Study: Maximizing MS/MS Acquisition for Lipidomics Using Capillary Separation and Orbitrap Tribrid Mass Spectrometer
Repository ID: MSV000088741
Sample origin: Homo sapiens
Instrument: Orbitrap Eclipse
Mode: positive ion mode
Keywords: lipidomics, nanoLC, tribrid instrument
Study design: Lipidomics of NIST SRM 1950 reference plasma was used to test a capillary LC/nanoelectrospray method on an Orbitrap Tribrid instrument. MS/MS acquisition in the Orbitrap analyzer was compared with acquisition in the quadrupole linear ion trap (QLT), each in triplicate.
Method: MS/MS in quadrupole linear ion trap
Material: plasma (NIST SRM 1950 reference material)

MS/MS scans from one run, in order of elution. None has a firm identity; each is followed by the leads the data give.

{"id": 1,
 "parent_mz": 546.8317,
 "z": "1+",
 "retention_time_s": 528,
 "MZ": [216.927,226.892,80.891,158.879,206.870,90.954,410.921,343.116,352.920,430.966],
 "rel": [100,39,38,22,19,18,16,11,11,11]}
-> Reads as inorganic or metal-containing ion. (p = 0.65)

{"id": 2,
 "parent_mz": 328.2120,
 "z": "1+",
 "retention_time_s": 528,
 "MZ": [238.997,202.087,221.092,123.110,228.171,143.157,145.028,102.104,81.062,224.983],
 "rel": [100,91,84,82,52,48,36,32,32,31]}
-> Best ion formula, uncertain: C17H30NO5+. Some main peaks are unassigned, so the spectrum may be mixed.

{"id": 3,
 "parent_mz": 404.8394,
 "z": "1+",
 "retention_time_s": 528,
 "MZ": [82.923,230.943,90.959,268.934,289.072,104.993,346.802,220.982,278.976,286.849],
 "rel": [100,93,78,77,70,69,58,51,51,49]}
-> Reads as inorganic or metal-containing ion. (p = 0.65)

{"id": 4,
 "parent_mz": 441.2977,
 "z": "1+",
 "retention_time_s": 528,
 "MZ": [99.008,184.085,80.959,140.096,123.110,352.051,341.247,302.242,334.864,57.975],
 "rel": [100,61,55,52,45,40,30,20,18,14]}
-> Unknown.

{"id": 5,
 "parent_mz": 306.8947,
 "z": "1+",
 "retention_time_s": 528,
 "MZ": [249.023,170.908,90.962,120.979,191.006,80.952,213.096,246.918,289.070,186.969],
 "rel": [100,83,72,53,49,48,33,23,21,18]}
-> Unknown.

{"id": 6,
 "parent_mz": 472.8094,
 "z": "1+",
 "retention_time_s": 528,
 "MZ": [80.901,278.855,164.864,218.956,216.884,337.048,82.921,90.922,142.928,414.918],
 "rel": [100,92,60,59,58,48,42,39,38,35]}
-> Reads as inorganic or metal-containing ion. (p = 0.65)

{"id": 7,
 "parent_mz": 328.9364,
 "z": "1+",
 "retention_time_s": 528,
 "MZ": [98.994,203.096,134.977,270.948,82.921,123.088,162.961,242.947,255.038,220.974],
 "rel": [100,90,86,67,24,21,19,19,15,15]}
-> Unassigned.

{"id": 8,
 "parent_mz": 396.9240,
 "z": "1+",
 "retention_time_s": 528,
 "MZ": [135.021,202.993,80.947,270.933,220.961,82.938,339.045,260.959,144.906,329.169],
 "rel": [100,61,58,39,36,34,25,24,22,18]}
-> Reads as inorganic or metal-containing ion. (p = 0.65)

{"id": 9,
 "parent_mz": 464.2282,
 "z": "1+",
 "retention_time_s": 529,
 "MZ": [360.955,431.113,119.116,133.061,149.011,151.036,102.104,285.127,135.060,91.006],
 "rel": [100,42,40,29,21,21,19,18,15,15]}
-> Best ion formula, uncertain: C24H34NO8+. This ion alone may not settle the call. Some main peaks are unassigned, so the spectrum may be mixed.

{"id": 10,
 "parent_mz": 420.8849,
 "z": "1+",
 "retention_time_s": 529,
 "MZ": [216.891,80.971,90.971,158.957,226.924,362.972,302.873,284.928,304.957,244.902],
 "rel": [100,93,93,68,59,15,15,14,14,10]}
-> Reads as inorganic or metal-containing ion. (p = 0.65)

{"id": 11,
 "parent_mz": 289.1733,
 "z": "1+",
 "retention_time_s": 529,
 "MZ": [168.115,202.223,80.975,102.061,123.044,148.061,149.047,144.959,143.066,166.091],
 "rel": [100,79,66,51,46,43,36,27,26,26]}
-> No confident match or formula.

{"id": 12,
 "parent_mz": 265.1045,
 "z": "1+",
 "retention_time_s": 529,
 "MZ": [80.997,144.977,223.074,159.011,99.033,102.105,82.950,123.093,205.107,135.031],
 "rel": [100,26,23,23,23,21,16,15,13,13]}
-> Best ion formula, uncertain: C12H18NaO5+.

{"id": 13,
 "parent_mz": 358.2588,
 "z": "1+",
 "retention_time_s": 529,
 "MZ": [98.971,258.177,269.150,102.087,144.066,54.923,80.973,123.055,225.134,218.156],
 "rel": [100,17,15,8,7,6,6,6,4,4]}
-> Best ion formula, uncertain: C19H36NO5+. This scan alone may not settle the call. Some main peaks are unassigned, so the spectrum may be mixed.

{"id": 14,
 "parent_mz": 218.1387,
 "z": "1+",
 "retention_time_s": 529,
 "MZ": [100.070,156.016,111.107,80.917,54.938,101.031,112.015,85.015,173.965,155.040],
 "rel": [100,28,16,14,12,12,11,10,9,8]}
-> Best ion formula, uncertain: C10H20NO4+. Some main peaks are unassigned, so the spectrum may be mixed.

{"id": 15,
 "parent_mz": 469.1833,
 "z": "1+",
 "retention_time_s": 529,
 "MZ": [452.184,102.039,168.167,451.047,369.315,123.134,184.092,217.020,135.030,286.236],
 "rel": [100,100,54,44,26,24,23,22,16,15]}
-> Best ion formula, uncertain: C24H30NaO8+.
